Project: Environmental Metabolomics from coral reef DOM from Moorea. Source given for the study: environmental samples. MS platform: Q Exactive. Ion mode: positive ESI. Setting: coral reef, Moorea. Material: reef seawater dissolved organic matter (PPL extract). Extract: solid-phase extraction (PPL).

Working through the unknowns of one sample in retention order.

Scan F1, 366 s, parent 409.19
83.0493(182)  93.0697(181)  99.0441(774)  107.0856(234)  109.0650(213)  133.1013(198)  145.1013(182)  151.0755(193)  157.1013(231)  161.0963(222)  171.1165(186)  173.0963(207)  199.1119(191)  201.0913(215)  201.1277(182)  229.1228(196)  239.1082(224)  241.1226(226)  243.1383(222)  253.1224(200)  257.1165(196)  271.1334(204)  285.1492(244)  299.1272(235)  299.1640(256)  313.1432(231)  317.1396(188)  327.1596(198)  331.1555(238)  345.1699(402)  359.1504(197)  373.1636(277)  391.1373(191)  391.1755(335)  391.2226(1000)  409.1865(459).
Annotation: Likely calcium adduct ion: CaC15H34N4O4Cl+. Estimated probability 0.63.

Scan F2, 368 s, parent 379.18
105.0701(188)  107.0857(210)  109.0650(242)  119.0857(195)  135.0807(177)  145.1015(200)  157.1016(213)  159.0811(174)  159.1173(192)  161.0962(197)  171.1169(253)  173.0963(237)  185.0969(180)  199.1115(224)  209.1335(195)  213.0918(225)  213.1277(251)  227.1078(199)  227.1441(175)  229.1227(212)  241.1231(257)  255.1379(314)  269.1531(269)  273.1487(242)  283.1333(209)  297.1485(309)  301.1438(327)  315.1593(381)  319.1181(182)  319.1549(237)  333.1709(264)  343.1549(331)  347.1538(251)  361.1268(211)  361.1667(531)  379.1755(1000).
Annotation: Likely calcium adduct ion: CaC16H34NO4Cl+. Estimated probability 0.53.

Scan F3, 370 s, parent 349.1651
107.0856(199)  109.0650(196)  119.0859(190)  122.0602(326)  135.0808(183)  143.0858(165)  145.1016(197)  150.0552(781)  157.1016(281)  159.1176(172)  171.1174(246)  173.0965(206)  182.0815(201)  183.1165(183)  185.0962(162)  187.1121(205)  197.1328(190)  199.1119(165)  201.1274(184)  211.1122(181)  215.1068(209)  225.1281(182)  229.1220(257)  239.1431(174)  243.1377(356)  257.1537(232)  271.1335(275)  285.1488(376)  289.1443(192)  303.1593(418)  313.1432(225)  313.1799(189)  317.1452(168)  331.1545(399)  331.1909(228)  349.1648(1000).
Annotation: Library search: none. Formula: undetermined. Fragments with one fitting formula: 171.1174 C13H15+, 157.1016 C12H13+, 145.1016 C11H13+, 143.0858 C11H11+, 135.0808 C9H11O+, 122.0602 C7H8NO+, 119.0859 C9H11+, 109.0650 C7H9O+, 107.0856 C8H11+.

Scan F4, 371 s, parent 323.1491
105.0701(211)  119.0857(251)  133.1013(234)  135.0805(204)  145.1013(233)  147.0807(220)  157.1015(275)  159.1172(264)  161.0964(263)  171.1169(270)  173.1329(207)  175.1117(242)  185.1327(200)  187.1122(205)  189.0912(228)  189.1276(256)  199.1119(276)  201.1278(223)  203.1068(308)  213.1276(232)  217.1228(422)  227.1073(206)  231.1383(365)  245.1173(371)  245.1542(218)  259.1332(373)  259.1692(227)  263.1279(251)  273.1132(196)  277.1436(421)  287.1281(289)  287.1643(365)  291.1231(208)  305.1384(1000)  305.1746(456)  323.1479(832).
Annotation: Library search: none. Formula: undetermined. Fragments with one fitting formula: 173.1329 C13H17+, 171.1169 C13H15+, 159.1172 C12H15+, 157.1015 C12H13+, 145.1013 C11H13+, 135.0805 C9H11O+, 133.1013 C10H13+, 119.0857 C9H11+, 105.0701 C8H9+.

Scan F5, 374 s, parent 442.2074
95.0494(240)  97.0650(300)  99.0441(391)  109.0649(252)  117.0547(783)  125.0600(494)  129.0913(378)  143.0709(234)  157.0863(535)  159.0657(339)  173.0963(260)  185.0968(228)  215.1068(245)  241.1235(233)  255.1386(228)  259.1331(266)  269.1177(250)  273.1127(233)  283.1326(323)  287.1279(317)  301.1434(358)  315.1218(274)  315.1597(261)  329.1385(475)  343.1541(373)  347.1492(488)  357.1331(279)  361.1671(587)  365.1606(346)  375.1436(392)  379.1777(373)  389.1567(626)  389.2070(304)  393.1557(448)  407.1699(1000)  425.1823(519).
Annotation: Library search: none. Formula: undetermined. Fragments with one fitting formula: 159.0657 C7H11O4+, 157.0863 C8H13O3+, 143.0709 C7H11O3+, 129.0913 C7H13O2+, 125.0600 C7H9O2+, 117.0547 C5H9O3+, 109.0649 C7H9O+, 99.0441 C5H7O2+, 97.0650 C6H9O+, 95.0494 C6H7O+.

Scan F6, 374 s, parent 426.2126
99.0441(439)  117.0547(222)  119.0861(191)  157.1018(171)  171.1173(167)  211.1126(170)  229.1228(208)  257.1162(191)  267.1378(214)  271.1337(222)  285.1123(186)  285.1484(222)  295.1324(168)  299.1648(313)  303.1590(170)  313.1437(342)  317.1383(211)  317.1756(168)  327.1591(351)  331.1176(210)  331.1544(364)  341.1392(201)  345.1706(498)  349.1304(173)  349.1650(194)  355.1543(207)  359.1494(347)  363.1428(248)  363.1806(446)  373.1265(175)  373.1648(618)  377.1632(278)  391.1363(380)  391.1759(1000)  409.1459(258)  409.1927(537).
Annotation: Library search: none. Formula: undetermined. Fragments with one fitting formula: 171.1173 C13H15+, 157.1018 C12H13+, 119.0861 C9H11+, 117.0547 C5H9O3+, 99.0441 C5H7O2+.

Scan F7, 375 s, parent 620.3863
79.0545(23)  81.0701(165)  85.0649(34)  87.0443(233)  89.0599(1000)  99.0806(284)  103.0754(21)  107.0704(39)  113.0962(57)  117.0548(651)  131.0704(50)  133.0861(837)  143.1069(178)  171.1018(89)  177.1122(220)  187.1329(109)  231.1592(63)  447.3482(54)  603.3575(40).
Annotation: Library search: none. Formula: undetermined. Fragments with one fitting formula: 171.1018 C9H15O3+, 143.1069 C8H15O2+, 133.0861 C6H13O3+, 131.0704 C6H11O3+, 117.0548 C5H9O3+, 113.0962 C7H13O+, 99.0806 C6H11O+, 89.0599 C4H9O2+, 87.0443 C4H7O2+, 81.0701 C6H9+. Possible markers: 133.0861 (polyethylene glycol unit), 89.0599 (polyethylene glycol unit).

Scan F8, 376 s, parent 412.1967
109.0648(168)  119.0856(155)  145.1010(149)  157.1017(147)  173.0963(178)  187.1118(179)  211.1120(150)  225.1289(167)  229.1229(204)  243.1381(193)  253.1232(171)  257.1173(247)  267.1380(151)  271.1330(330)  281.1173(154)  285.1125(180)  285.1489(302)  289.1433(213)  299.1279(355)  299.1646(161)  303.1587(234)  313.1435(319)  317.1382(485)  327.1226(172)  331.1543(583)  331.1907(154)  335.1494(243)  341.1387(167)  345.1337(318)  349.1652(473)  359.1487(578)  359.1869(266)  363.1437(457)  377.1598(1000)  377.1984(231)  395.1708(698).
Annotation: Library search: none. Formula: undetermined. Fragments with one fitting formula: 157.1017 C12H13+, 145.1010 C11H13+, 119.0856 C9H11+, 109.0648 C7H9O+.
